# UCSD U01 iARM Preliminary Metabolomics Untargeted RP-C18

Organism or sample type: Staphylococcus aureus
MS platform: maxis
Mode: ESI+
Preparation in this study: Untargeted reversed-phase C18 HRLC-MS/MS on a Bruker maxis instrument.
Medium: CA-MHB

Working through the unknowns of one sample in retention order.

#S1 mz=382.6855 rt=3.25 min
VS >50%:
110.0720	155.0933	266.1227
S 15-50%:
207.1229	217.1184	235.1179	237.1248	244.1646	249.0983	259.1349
Not annotated.

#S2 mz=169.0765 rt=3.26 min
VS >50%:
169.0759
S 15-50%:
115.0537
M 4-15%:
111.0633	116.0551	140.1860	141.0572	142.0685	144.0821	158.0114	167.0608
C11H9N2+; most likely C11H8N2 as [M+H]+. No structure assigned.

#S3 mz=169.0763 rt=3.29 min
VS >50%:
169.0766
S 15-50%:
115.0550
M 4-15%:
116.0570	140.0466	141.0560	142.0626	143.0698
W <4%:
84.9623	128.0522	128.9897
C11H9N2+; most likely C11H8N2 as [M+H]+. No structure assigned.

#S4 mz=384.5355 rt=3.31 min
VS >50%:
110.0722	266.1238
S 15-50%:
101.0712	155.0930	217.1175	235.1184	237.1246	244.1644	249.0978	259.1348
Small ions: 101.0712 C4H9N2O+.

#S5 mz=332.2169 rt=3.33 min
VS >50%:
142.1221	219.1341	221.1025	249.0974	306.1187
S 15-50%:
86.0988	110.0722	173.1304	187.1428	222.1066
C15H30N3O5+; most likely C15H29N3O5 as [M+H]+. No structure assigned.
Annotated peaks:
  110.0722 C5H8N3+
  142.1221 C8H16NO+
  173.1304 C8H17N2O2+
  187.1428 C9H19N2O2+
  219.1341 C9H19N2O4+

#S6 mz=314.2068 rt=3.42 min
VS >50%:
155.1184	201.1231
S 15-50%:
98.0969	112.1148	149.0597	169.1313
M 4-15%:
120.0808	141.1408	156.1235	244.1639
Ion formula probably C15H28N3O4+.
Structure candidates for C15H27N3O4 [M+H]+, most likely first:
  CC(C)CC(N)C(=O)N1CCC(C(=O)NC(C)C(=O)O)CC1, p=0.10
  none of these, p=0.90
Annotated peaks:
  98.0969 C6H12N+
  120.0808 C8H10N+
  141.1408 C8H17N2+
  149.0597 C9H9O2+
  155.1184 C8H15N2O+
  201.1231 C9H17N2O3+
  244.1639 C11H22N3O3+

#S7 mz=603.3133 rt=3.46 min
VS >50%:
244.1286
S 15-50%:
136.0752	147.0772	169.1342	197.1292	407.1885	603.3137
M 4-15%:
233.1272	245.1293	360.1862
Likely CC(C)C(N)C(=O)N1CCCC1C(=O)NC(Cc1ccc(O)cc1)C(=O)N1CCCC1C(=O)NC(CCC(N)=O)C(=O)O or a close isomer (C29H42N6O8, [M+H]+). Likely class: Polypeptides.
Structure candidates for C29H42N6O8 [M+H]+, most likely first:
  CC(C)C(N)C(=O)N1CCCC1C(=O)NC(Cc1ccc(O)cc1)C(=O)N1CCCC1C(=O)NC(CCC(N)=O)C(=O)O, p=0.76
  none of these, p=0.24
Annotated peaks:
  136.0752 C8H10NO+
  147.0772 C5H11N2O3+
  169.1342 C9H17N2O+
  197.1292 C10H17N2O2+
  360.1862 C14H26N5O6+
  603.3137 precursor

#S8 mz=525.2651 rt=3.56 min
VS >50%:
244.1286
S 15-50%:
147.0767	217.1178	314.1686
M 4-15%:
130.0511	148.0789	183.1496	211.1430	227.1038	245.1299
Ion formula probably C23H37N6O8+.
Annotated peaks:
  130.0511 C5H8NO3+
  147.0767 C5H11N2O3+
  183.1496 C10H19N2O+

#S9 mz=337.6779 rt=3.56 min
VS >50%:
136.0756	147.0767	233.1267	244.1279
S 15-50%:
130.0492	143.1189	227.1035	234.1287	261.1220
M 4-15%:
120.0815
No annotation.

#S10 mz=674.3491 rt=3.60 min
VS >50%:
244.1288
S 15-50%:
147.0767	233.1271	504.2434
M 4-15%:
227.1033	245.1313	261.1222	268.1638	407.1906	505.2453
[M+H]+ of C32H47N7O9; a weak lead is CC(N)C(=O)NC(C(=O)N1CCCC1C(=O)NC(Cc1ccc(O)cc1)C(=O)N1CCCC1C(=O)NC(CCC(N)=O)C(=O)O)C(C)C or something close to it.
Structure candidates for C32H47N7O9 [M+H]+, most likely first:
  CC(N)C(=O)NC(C(=O)N1CCCC1C(=O)NC(Cc1ccc(O)cc1)C(=O)N1CCCC1C(=O)NC(CCC(N)=O)C(=O)O)C(C)C, p=0.51
  none of these, p=0.49
Annotated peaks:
  147.0767 C5H11N2O3+

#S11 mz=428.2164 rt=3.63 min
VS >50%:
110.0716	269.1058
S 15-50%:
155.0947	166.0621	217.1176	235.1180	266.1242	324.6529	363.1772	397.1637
Candidate ion formulas, none certain: C23H30N3O5+, score 0.11.

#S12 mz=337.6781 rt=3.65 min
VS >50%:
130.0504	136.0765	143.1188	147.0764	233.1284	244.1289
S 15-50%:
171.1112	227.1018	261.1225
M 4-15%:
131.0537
No annotation.

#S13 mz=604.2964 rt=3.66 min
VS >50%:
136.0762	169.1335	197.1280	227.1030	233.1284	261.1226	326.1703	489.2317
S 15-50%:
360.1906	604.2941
Likely beta-casochemotide-1, CC(C)C(NC(=O)C1CCCN1C(=O)C(N)Cc1ccc(O)cc1)C(=O)NC(CCC(=O)O)C(=O)N1CCCC1C(=O)O or a close isomer (C29H41N5O9, [M+H]+).
Structure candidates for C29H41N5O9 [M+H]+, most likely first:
  beta-casochemotide-1, CC(C)C(NC(=O)C1CCCN1C(=O)C(N)Cc1ccc(O)cc1)C(=O)NC(CCC(=O)O)C(=O)N1CCCC1C(=O)O, p=0.72
  none of these, p=0.28
Annotated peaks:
  136.0762 C8H10NO+
  169.1335 C9H17N2O+
  197.1280 C10H17N2O2+
  227.1030 C10H15N2O4+
  233.1284 C13H17N2O2+
  489.2317 C24H33N4O7+
  604.2941 precursor

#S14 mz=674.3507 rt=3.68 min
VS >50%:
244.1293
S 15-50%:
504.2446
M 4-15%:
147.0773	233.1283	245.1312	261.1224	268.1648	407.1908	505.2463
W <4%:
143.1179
[M+H]+ of C32H47N7O9; a weak lead is CC(N)C(=O)NC(C(=O)N1CCCC1C(=O)NC(Cc1ccc(O)cc1)C(=O)N1CCCC1C(=O)NC(CCC(N)=O)C(=O)O)C(C)C or something close to it.
Structure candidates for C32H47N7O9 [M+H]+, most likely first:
  CC(N)C(=O)NC(C(=O)N1CCCC1C(=O)NC(Cc1ccc(O)cc1)C(=O)N1CCCC1C(=O)NC(CCC(N)=O)C(=O)O)C(C)C, p=0.51
  none of these, p=0.49
Annotated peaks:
  147.0773 C5H11N2O3+
  233.1283 C13H17N2O2+

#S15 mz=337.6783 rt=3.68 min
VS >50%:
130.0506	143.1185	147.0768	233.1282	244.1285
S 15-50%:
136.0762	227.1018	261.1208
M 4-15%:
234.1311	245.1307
Unknown.

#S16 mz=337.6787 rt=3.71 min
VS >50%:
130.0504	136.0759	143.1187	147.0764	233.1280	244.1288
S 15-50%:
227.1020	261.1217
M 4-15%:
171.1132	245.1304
No annotation.

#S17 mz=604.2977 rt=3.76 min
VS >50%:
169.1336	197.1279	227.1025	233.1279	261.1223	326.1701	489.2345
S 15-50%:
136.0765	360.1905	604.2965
Likely beta-casochemotide-1, CC(C)C(NC(=O)C1CCCN1C(=O)C(N)Cc1ccc(O)cc1)C(=O)NC(CCC(=O)O)C(=O)N1CCCC1C(=O)O or a close isomer (C29H41N5O9, [M+H]+). Likely class: Polypeptides.
Structure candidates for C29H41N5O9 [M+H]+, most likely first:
  beta-casochemotide-1, CC(C)C(NC(=O)C1CCCN1C(=O)C(N)Cc1ccc(O)cc1)C(=O)NC(CCC(=O)O)C(=O)N1CCCC1C(=O)O, p=0.73
  none of these, p=0.27
Annotated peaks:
  136.0765 C8H10NO+
  169.1336 C9H17N2O+
  227.1025 C10H15N2O4+
  489.2345 C24H33N4O7+
  604.2965 precursor

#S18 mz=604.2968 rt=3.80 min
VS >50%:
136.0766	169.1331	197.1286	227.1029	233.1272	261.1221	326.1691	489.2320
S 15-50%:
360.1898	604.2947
Likely beta-casochemotide-1, CC(C)C(NC(=O)C1CCCN1C(=O)C(N)Cc1ccc(O)cc1)C(=O)NC(CCC(=O)O)C(=O)N1CCCC1C(=O)O or a close isomer (C29H41N5O9, [M+H]+). Likely class: Polypeptides.
Structure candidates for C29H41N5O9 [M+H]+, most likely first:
  beta-casochemotide-1, CC(C)C(NC(=O)C1CCCN1C(=O)C(N)Cc1ccc(O)cc1)C(=O)NC(CCC(=O)O)C(=O)N1CCCC1C(=O)O, p=0.73
  none of these, p=0.27
Annotated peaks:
  136.0766 C8H10NO+
  169.1331 C9H17N2O+
  197.1286 C10H17N2O2+
  227.1029 C10H15N2O4+
  489.2320 C24H33N4O7+
  604.2947 precursor

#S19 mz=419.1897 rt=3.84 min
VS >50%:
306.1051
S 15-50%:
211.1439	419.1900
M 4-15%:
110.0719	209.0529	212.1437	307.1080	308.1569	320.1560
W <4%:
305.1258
C18H28N4NaO6+; most likely C18H28N4O6 as [M+Na]+. No structure assigned.
Structure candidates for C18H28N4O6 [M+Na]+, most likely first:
  CCC(C)C(NC(=O)C1CCCN1C(=O)CNC(=O)C1CCC(=O)N1)C(=O)O (in silico), p=0.15
  CC(C)CC(NC(=O)C1CCCN1C(=O)CNC(=O)C1CCC(=O)N1)C(=O)O (in silico), p=0.05
  none of these, p=0.80
Annotated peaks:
  110.0719 C5H8N3+
  306.1051 C12H17N3NaO5+
  308.1569 C13H23N3NaO4+
  320.1560 C14H23N3NaO4+
  419.1900 precursor

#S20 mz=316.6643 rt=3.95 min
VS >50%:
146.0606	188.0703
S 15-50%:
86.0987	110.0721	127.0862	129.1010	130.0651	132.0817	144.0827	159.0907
No annotation.

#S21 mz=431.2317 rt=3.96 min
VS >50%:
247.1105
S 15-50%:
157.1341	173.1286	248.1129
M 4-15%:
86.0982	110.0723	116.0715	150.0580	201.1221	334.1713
[M+H]+ of C19H34N4O5S; a weak lead is CSCCC(NC(=O)C1CCCN1C(=O)C(CC(C)C)NC(=O)C(C)N)C(=O)O or something close to it. Likely class: Polypeptides.
Structure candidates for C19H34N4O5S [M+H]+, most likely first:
  CCC(C)C(NC(=O)C(C)N)C(=O)N1CCCC1C(=O)NC(CCSC)C(=O)O, p=0.30
  CSCCC(NC(=O)C1CCCN1C(=O)C(CC(C)C)NC(=O)C(C)N)C(=O)O, p=0.16
  none of these, p=0.54
Annotated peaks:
  86.0982 C5H12N+
  110.0723 C5H8N3+
  116.0715 C5H10NO2+
  150.0580 C5H12NO2S+
  157.1341 C8H17N2O+
  173.1286 C8H17N2O2+
  201.1221 C9H17N2O3+
  247.1105 C10H19N2O3S+
  334.1713 C15H28NO5S+

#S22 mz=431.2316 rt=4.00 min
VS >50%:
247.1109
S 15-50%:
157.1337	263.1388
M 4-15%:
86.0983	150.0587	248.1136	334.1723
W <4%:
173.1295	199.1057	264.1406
[M+H]+ of C19H34N4O5S; a weak lead is CSCCC(NC(=O)C1CCCN1C(=O)C(CC(C)C)NC(=O)C(C)N)C(=O)O or something close to it.
Structure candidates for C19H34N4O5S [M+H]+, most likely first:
  CCC(C)C(NC(=O)C(C)N)C(=O)N1CCCC1C(=O)NC(CCSC)C(=O)O, p=0.30
  CSCCC(NC(=O)C1CCCN1C(=O)C(CC(C)C)NC(=O)C(C)N)C(=O)O, p=0.16
  none of these, p=0.54
Annotated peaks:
  86.0983 C5H12N+
  150.0587 C5H12NO2S+
  157.1337 C8H17N2O+
  247.1109 C10H19N2O3S+

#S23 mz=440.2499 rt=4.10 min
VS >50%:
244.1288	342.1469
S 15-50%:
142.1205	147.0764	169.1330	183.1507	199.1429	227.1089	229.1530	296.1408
No annotation.

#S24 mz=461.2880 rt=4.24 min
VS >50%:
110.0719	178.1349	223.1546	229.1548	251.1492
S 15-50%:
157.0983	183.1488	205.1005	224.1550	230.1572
No annotation.

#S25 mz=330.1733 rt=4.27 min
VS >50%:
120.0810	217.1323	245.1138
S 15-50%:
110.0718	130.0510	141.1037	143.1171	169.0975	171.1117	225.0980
No confident match or formula.

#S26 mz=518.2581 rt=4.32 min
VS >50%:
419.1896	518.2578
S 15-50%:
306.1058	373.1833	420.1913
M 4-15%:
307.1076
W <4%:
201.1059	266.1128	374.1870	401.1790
C23H37N5NaO7+; most likely C23H37N5O7 as [M+Na]+. No structure assigned.

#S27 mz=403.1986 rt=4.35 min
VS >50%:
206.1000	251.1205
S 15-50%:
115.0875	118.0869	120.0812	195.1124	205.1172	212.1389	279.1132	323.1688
Small ions: 118.0869 C5H12NO2+, 115.0875 C5H11N2O+. Candidate ion formulas, none certain: C20H27N4O5+, score 0.19.

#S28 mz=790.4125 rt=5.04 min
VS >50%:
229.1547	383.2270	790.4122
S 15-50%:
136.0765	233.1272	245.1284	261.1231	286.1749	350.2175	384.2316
[M+H]+ of C41H55N7O9; a weak lead is CCC(C)C(NC(=O)C1CCCN1C(=O)CNC(=O)C1CCCN1C(=O)C(Cc1ccccc1)NC(=O)C1CCCN1C(=O)C(N)Cc1ccc(O)cc1)C(=O)O or something close to it.
Structure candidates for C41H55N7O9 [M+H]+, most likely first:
  CCC(C)C(NC(=O)C1CCCN1C(=O)CNC(=O)C1CCCN1C(=O)C(Cc1ccccc1)NC(=O)C1CCCN1C(=O)C(N)Cc1ccc(O)cc1)C(=O)O, p=0.70
  none of these, p=0.30
Annotated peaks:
  136.0765 C8H10NO+
  229.1547 C11H21N2O3+
  245.1284 C14H17N2O2+
  790.4122 precursor

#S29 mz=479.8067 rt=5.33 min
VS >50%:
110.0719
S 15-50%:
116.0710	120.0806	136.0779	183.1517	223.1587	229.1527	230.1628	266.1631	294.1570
Small ions: 116.0710 C5H10NO2+.

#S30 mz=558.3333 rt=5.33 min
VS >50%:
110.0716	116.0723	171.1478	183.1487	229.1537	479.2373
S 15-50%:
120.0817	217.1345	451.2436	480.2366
Ion formula probably C29H44N5O6+. This spectrum alone may not be enough to confirm it.
Structure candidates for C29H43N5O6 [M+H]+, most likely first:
  CC(C)C(N)C(=O)NC(C(=O)N1CCCC1C(=O)N1CCCC1C(=O)NC(Cc1ccccc1)C(=O)O)C(C)C, p=0.35
  none of these, p=0.65
Annotated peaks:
  110.0716 C5H8N3+
  116.0723 C5H10NO2+
  120.0817 C8H10N+
  183.1487 C10H19N2O+
  217.1345 C13H17N2O+
  229.1537 C11H21N2O3+

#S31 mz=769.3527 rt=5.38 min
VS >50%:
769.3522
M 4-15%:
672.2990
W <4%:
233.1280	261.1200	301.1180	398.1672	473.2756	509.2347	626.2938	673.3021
C39H50N6NaO9+; most likely C39H50N6O9 as [M+Na]+. No structure assigned. Another ion of the same compound would help confirm this.

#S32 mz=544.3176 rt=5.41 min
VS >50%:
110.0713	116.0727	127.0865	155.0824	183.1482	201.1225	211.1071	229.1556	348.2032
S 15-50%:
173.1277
Small ions: 116.0727 C5H10NO2+.

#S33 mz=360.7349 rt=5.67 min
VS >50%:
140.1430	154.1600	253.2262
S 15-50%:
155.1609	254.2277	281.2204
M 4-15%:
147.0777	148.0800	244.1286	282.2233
Small ions: 154.1600 C10H20N+, 140.1430 C9H18N+.

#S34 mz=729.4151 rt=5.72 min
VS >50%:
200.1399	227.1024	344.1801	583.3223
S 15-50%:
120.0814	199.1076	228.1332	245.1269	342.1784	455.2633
Not annotated.
